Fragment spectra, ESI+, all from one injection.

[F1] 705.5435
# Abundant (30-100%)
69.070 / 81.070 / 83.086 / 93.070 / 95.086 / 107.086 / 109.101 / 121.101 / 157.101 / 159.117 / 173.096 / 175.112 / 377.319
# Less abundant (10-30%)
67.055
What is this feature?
Low-mass fragments fit 159.117 C12H15+, 157.101 C12H13+, 109.101 C8H13+, 107.086 C8H11+, 95.086 C7H11+, 93.070 C7H9+. No confident formula. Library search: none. Retention 4123 s.

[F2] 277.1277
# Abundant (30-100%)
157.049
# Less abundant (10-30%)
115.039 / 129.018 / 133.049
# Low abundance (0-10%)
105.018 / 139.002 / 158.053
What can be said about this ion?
Low-mass fragments fit 157.049 C7H9O4+, 133.049 C5H9O4+, 129.018 C5H5O4+, 115.039 C5H7O3+, 105.018 C3H5O4+. No confident formula. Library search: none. Retention 4127 s.

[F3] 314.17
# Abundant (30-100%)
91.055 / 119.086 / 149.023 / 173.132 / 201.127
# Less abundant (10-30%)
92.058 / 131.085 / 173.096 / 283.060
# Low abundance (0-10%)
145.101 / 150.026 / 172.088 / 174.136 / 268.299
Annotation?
Low-mass fragments fit 173.132 C13H17+, 145.101 C11H13+, 131.085 C10H11+, 119.086 C9H11+, 91.055 C7H7+. Often a marker: 91.055 (benzyl or tropylium); isomers are possible. No confident formula. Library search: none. Retention 4138 s.

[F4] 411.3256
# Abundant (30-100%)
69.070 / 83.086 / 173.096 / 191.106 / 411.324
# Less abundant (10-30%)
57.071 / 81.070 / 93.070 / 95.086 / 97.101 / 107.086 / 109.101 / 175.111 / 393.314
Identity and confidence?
Low-mass fragments fit 109.101 C8H13+, 107.086 C8H11+, 97.101 C7H13+, 93.070 C7H9+. No confident formula. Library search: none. Retention 4109 s.

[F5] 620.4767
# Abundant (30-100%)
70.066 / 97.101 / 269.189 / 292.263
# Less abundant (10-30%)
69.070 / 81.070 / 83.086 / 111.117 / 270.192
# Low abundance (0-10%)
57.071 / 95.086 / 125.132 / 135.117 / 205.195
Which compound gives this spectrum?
Low-mass fragments fit 135.117 C10H15+, 125.132 C9H17+, 111.117 C8H15+, 97.101 C7H13+, 95.086 C7H11+. No confident formula. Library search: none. Retention 4118 s.

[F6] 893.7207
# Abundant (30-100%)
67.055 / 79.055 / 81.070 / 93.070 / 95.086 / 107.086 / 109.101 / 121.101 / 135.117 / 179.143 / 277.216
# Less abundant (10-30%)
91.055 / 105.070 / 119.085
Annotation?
Low-mass fragments fit 135.117 C10H15+, 119.085 C9H11+, 109.101 C8H13+, 107.086 C8H11+, 105.070 C8H9+, 95.086 C7H11+, 93.070 C7H9+. No confident formula. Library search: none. Retention 4140 s.

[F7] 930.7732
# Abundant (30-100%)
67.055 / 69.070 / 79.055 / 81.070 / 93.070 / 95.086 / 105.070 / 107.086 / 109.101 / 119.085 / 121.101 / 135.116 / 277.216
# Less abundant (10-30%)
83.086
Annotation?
Best ion formula, uncertain: C57H102NO8+. Retention 4110 s.

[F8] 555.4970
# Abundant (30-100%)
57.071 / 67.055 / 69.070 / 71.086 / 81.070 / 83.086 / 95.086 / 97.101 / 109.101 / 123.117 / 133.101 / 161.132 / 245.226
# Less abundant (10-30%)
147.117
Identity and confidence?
Low-mass fragments fit 161.132 C12H17+, 147.117 C11H15+, 133.101 C10H13+, 123.117 C9H15+, 109.101 C8H13+, 97.101 C7H13+, 95.086 C7H11+. No confident formula. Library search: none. Retention 4138 s.

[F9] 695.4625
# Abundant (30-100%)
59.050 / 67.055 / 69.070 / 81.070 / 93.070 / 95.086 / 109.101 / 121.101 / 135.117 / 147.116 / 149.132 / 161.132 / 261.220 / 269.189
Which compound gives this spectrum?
Low-mass fragments fit 161.132 C12H17+, 149.132 C11H17+, 147.116 C11H15+, 135.117 C10H15+, 109.101 C8H13+, 95.086 C7H11+, 93.070 C7H9+. No confident formula. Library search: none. Retention 4137 s.

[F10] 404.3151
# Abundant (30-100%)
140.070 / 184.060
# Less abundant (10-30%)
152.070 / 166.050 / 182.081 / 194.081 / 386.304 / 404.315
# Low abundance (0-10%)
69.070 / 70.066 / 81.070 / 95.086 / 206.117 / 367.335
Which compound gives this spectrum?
Low-mass fragments fit 152.070 C8H10NO2+, 140.070 C7H10NO2+, 95.086 C7H11+. No confident formula. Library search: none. Retention 4124 s.

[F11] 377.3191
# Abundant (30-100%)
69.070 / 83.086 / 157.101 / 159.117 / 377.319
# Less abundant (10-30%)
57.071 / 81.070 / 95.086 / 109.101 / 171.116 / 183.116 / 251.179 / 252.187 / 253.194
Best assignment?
Low-mass fragments fit 171.116 C13H15+, 159.117 C12H15+, 157.101 C12H13+, 109.101 C8H13+, 95.086 C7H11+. No confident formula. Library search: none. Retention 4113 s.

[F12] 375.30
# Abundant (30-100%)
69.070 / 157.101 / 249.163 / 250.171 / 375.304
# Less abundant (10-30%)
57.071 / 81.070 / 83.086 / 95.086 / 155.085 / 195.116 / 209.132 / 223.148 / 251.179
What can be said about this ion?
Low-mass fragments fit 157.101 C12H13+, 155.085 C12H11+, 95.086 C7H11+. No confident formula. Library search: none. Retention 4129 s.

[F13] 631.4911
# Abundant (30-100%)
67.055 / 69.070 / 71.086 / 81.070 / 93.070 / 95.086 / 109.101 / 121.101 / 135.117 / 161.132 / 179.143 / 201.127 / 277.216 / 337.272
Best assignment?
Low-mass fragments fit 161.132 C12H17+, 135.117 C10H15+, 109.101 C8H13+, 95.086 C7H11+, 93.070 C7H9+. No confident formula. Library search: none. Retention 4120 s.

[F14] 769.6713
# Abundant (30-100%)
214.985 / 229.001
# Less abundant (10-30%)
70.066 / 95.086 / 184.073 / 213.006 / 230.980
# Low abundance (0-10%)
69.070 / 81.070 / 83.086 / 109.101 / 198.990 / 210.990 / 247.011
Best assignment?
Low-mass fragments fit 109.101 C8H13+, 95.086 C7H11+. No confident formula. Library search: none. Retention 4132 s.

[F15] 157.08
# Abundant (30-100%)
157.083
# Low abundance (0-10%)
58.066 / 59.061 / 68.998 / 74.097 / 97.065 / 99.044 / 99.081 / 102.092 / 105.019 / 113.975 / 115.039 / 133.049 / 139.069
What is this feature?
No confident formula. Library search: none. Retention 4113 s.

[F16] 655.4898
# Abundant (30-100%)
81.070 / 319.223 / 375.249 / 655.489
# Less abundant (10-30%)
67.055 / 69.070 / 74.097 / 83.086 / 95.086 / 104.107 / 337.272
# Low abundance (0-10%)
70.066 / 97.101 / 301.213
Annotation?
Low-mass fragments fit 104.107 C5H14NO+, 97.101 C7H13+, 95.086 C7H11+. Often a marker: 104.107 (choline); isomers are possible. No confident formula. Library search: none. Retention 4104 s.

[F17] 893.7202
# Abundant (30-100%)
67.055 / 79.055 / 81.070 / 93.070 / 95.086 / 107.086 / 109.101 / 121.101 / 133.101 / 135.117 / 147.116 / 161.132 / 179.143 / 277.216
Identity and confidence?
Low-mass fragments fit 161.132 C12H17+, 147.116 C11H15+, 135.117 C10H15+, 133.101 C10H13+, 109.101 C8H13+, 107.086 C8H11+, 95.086 C7H11+, 93.070 C7H9+. No confident formula. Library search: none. Retention 4120 s.

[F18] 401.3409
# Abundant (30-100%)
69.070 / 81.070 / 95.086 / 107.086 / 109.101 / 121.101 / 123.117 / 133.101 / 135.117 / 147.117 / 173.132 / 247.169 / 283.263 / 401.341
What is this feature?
Low-mass fragments fit 173.132 C13H17+, 147.117 C11H15+, 135.117 C10H15+, 133.101 C10H13+, 123.117 C9H15+, 109.101 C8H13+, 107.086 C8H11+, 95.086 C7H11+. No confident formula. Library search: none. Retention 4115 s.

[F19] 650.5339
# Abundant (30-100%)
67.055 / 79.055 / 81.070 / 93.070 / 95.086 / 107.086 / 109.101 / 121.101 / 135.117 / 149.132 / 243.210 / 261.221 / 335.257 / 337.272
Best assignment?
Low-mass fragments fit 149.132 C11H17+, 135.117 C10H15+, 109.101 C8H13+, 107.086 C8H11+, 95.086 C7H11+, 93.070 C7H9+. No confident formula. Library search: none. Retention 4103 s.

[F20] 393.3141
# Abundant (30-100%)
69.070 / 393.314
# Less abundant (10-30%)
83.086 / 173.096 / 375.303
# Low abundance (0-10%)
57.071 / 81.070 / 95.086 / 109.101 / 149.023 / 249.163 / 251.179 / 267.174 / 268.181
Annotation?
Low-mass fragments fit 109.101 C8H13+, 95.086 C7H11+. No confident formula. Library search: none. Retention 4139 s.

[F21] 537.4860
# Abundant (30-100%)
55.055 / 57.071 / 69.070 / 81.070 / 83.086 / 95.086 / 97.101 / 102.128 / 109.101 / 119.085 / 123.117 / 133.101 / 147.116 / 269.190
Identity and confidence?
Low-mass fragments fit 147.116 C11H15+, 133.101 C10H13+, 123.117 C9H15+, 119.085 C9H11+, 109.101 C8H13+, 102.128 C6H16N+, 97.101 C7H13+, 95.086 C7H11+, 83.086 C6H11+. No confident formula. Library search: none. Retention 4119 s.

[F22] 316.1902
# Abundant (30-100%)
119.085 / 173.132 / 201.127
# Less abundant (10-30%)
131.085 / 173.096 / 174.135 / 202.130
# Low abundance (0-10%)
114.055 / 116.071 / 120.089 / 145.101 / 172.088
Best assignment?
Low-mass fragments fit 173.132 C13H17+, 145.101 C11H13+, 131.085 C10H11+, 119.085 C9H11+, 116.071 C5H10NO2+, 114.055 C5H8NO2+. No confident formula. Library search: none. Retention 4103 s.

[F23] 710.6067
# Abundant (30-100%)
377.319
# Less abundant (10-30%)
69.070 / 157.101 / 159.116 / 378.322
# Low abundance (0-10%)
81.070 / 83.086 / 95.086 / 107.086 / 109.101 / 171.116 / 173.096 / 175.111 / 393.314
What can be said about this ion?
Low-mass fragments fit 171.116 C13H15+, 159.116 C12H15+, 157.101 C12H13+, 109.101 C8H13+, 107.086 C8H11+, 95.086 C7H11+. No confident formula. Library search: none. Retention 4107 s.

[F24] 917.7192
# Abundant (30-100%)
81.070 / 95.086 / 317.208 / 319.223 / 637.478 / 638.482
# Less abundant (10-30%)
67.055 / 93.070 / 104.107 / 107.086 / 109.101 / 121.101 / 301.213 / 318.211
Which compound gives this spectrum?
Low-mass fragments fit 109.101 C8H13+, 104.107 C5H14NO+, 95.086 C7H11+, 93.070 C7H9+. No confident formula. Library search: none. Retention 4108 s.

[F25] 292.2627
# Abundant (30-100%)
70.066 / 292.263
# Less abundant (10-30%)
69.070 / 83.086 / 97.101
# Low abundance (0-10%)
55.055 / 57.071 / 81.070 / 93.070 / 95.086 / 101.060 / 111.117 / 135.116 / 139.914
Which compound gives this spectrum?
Low-mass fragments fit 135.116 C10H15+, 111.117 C8H15+, 97.101 C7H13+, 95.086 C7H11+. No confident formula. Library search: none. Retention 4112 s.

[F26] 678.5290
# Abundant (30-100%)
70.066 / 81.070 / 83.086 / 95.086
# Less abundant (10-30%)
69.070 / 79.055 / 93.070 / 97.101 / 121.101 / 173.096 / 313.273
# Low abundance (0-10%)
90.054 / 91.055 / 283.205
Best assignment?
Low-mass fragments fit 97.101 C7H13+, 95.086 C7H11+, 93.070 C7H9+, 91.055 C7H7+. No confident formula. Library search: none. Retention 4133 s.

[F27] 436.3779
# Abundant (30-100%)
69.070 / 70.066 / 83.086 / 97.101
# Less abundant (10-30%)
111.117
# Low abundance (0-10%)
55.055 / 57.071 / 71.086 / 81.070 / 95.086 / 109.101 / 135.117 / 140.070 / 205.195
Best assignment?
Low-mass fragments fit 111.117 C8H15+, 97.101 C7H13+. No confident formula. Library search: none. Retention 4119 s.

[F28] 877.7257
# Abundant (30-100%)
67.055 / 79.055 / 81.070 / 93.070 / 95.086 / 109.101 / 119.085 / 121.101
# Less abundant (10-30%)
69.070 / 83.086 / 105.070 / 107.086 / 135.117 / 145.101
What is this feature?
Low-mass fragments fit 145.101 C11H13+, 135.117 C10H15+, 119.085 C9H11+, 109.101 C8H13+, 107.086 C8H11+, 105.070 C8H9+, 95.086 C7H11+, 93.070 C7H9+. No confident formula. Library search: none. Retention 4138 s.

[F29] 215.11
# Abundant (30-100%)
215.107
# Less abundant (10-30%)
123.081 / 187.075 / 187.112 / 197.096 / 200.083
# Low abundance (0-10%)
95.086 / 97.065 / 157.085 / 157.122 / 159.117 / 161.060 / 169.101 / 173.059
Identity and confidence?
Low-mass fragments fit 157.122 C9H17O2+, 123.081 C8H11O+, 97.065 C6H9O+, 95.086 C7H11+. No confident formula. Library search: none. Retention 4128 s.

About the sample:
Sample origin: Aspergillus wentii
Mass spectrometer: Q Exactive
Dataset: FAC-MS A terreus
